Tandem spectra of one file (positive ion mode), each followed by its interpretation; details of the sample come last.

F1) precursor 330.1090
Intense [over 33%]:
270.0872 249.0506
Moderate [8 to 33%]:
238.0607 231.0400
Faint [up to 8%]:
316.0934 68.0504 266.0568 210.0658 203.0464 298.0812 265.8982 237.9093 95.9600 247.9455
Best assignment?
Mass differences fit C2H4O2 to 270.0872. Small ions: 68.0504 C4H6N+. Ranked ion formulas (unconfirmed): C12H22NNaO6P+ 0.13. Observed at 39.7 min.

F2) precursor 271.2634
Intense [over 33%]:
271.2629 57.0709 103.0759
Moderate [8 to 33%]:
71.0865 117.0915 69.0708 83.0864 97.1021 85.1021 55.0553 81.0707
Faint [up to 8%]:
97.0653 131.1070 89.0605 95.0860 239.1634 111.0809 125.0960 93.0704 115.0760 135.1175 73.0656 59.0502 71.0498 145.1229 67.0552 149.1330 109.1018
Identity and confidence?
Small ions: 131.1070 C7H15O2+, 117.0915 C6H13O2+, 115.0760 C6H11O2+, 103.0759 C5H11O2+, 97.1021 C7H13+, 89.0605 C4H9O2+, 85.1021 C6H13+, 83.0864 C6H11+, 73.0656 C4H9O+, 71.0865 C5H11+, 69.0708 C5H9+. Observed at 39.7 min.

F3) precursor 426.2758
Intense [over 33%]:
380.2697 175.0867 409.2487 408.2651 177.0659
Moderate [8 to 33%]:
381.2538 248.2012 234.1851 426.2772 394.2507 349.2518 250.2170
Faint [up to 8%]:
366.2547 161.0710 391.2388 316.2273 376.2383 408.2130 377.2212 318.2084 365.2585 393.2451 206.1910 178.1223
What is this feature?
Tentative composition C25H36N3O3+. A better scan would help confirm this. Observed at 39.7 min.

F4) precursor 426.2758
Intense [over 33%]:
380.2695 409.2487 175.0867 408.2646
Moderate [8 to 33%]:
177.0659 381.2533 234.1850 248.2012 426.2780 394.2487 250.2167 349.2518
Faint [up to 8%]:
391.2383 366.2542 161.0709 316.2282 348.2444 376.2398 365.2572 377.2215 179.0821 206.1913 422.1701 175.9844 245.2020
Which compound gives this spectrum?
Tentative composition C25H36N3O3+. A better scan would help confirm this. Observed at 39.7 min.

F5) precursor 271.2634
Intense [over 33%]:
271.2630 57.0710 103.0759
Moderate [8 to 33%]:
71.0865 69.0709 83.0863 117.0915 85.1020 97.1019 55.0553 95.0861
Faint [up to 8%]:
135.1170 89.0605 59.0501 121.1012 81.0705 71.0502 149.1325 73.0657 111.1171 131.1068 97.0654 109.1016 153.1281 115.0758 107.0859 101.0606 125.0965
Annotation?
Small ions: 117.0915 C6H13O2+, 111.1171 C8H15+, 103.0759 C5H11O2+, 97.1019 C7H13+, 89.0605 C4H9O2+, 85.1020 C6H13+, 83.0863 C6H11+, 73.0657 C4H9O+, 71.0865 C5H11+. Observed at 39.7 min.

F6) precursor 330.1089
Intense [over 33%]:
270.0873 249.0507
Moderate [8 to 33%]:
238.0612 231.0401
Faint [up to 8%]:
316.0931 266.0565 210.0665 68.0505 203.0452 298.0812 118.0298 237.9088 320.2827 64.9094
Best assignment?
Mass differences fit C2H4O2 to 270.0873. Ranked ion formulas (unconfirmed): C12H22NNaO6P+ 0.16. Observed at 39.7 min.

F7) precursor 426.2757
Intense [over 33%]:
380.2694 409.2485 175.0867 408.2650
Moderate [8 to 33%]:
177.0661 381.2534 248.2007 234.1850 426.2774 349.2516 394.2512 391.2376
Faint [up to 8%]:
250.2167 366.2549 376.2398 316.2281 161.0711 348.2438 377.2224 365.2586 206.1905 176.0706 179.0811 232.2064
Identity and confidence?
Tentative composition C25H36N3O3+. A better scan would help confirm this. Observed at 39.7 min.

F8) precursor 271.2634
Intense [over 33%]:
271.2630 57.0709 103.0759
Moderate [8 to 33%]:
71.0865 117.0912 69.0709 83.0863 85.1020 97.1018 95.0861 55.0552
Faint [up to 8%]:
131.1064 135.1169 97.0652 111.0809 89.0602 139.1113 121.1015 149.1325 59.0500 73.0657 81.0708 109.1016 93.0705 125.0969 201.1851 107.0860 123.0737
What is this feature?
Small ions: 117.0912 C6H13O2+, 103.0759 C5H11O2+, 97.1018 C7H13+, 89.0602 C4H9O2+, 85.1020 C6H13+, 83.0863 C6H11+, 73.0657 C4H9O+, 59.0500 C3H7O+. Observed at 39.7 min.

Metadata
Source: Streptomyces coelicolor
Mass spectrometer: Diones UltiMate 3000
Preparation in this study: Crude extracts of Streptomyces coelicolor analysed by UPLC-MS/MS on a Dionex UltiMate 3000 system.
Data set: Streptomyces data August 2019
Tags: Streptomyces
